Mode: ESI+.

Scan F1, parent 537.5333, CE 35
73.028 ... 0.194 C3H5O2+
80.054 ... 0.108
87.044 ... 0.212 C4H7O2+
89.059 ... 0.684
97.027 ... 0.105
133.085 ... 0.536
177.112 ... 0.205
192.205 ... 0.094
193.790 ... 0.100
199.125 ... 0.124
240.984 ... 0.103
281.294 ... 0.185 C18H37N2+
282.278 ... 1.000 C18H36NO+
299.304 ... 0.185 C18H39N2O+
393.234 ... 0.095
419.004 ... 0.113
528.520 ... 0.101
537.533 ... 0.263 precursor
Which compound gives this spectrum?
C34H69N2O2+; most likely C34H68N2O2 as [M+H]+. No structure assigned. The spectrum may be mixed. Retention time: 81 s.
Candidates for C34H68N2O2 [M+H]+, with the chance of each: N-[2-(hexadecanoylamino)ethyl]hexadecanamide, CCCCCCCCCCCCCCCC(=O)NCCNC(=O)CCCCCCCCCCCCCCC, p=0.39 | 2-hexyl-N-[2-(2-hexyldecanoylamino)ethyl]decanamide, CCCCCCCCC(CCCCCC)C(=O)NCCNC(=O)C(CCCCCC)CCCCCCCC, p=0.07 | not listed, p=0.54

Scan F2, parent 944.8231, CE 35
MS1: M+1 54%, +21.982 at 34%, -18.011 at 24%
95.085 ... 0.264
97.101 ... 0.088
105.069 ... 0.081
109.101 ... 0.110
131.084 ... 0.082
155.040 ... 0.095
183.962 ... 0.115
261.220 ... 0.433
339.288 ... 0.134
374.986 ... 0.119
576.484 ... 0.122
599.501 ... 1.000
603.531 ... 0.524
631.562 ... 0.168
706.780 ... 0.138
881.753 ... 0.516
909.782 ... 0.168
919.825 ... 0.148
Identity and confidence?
Unassigned. Retention time: 95 s.

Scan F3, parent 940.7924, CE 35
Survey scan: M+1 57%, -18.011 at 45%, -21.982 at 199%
95.085 ... 0.208 C7H11+
109.101 ... 0.129 C8H13+
121.101 ... 0.135 C9H13+
135.116 ... 0.113 C10H15+
201.163 ... 0.120 C15H21+
267.209 ... 0.164 C20H27+
285.220 ... 0.253 C20H29O+
311.235 ... 0.138 C22H31O+
339.288 ... 0.173 C21H39O3+
575.500 ... 0.178 C37H67O4+
577.517 ... 0.241 C37H69O4+
599.502 ... 0.147 C39H67O4+
603.532 ... 1.000 C39H71O4+
615.493 ... 0.099 C39H67O5+
623.500 ... 0.428 C41H67O4+
625.518 ... 0.119 C41H69O4+
649.516 ... 0.131
905.754 ... 0.915 C59H101O6+ (loss of H2O + NH3)
Which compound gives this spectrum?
Tentative composition C59H106NO7+. Retention time: 96 s.

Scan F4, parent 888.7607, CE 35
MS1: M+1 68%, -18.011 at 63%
93.069 ... 0.200 C7H9+
95.085 ... 0.384 C7H11+
121.100 ... 0.286 C9H13+
135.116 ... 0.210 C10H15+
243.209 ... 0.197 C18H27+
261.220 ... 0.495 C18H29O+
277.215 ... 0.214 C18H29O2+
571.470 ... 0.547 C37H63O4+
573.485 ... 0.293 C37H65O4+
575.501 ... 0.940 C37H67O4+
577.516 ... 0.255 C37H69O4+
589.479 ... 0.350 C37H65O5+
589.519 ... 0.249
597.485 ... 0.612
599.501 ... 0.585 C39H67O4+
615.495 ... 0.410 C39H67O5+
835.711 ... 0.228 C55H95O5+ (loss of 2 H2O + NH3)
853.723 ... 1.000 C55H97O6+ (loss of H2O + NH3)
Which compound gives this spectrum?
Tentative composition C55H102NO7+. Retention time: 98 s.

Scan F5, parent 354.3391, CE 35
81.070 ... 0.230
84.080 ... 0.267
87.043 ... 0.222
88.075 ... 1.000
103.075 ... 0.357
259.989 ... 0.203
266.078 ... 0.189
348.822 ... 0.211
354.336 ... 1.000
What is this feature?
No annotation. Retention time: 101 s.

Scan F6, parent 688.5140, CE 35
85.101 ... 0.074 C6H13+
87.044 ... 1.000 C4H7O2+
89.059 ... 0.875 C4H9O2+
100.096 ... 0.040
105.069 ... 0.182 C8H9+
117.090 ... 0.078 C6H13O2+
121.064 ... 0.040
131.070 ... 0.073 C6H11O3+
133.085 ... 0.614 C6H13O3+
175.096 ... 0.041 C8H15O4+
177.111 ... 0.231 C8H17O4+
221.138 ... 0.067 C10H21O5+
309.189 ... 0.068 C14H29O7+
463.267 ... 0.090
503.305 ... 0.353 C22H47O12+
567.329 ... 0.074
671.487 ... 0.075
688.517 ... 0.201 precursor
What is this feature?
C34H74NO12+; most likely C34H70O12 as [M+NH4]+. No structure assigned. Class: Organooxygen compounds. The spectrum may be mixed. Retention time: 108 s.
Candidates for C34H70O12 [M+NH4]+, with the chance of each: CCCCCCCCCCCCOCCOCCOCCOCCOCCOCCOCCOCCOCCOCCOCCO, p=0.36 | CCCCCCCCCCC(C)OCCOCCOCCOCCOCCOCCOCCOCCOCCOCCOCCO (in silico), p=0.04 | not listed, p=0.60

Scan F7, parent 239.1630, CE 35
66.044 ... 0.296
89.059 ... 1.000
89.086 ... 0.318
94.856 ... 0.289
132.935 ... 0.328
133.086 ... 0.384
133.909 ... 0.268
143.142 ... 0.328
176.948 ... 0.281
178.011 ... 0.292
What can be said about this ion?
Tentative composition C14H23O3+. Some main peaks are unassigned, so the spectrum may be mixed. Retention time: 112 s.

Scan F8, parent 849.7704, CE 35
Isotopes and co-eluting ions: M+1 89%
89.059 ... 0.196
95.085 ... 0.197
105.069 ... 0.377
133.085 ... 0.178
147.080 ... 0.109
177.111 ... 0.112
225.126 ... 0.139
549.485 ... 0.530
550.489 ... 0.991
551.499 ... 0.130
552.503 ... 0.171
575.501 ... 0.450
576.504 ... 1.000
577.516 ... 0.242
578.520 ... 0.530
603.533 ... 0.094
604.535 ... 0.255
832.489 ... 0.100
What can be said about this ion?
Composition C53H102NO6+; not identified further. The selected precursor is its M+1 isotope peak. Retention time: 113 s.

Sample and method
Species: Homo sapiens
MS platform: Obitrap ID-X Tribrid
Clinical group: deceased body donor
Material: tibial bone
Method: HILIC, positive ESI, metabolomics
Decomposition stage: Fresh
Time: 2-10 days (fresh, pre-placement)
Project: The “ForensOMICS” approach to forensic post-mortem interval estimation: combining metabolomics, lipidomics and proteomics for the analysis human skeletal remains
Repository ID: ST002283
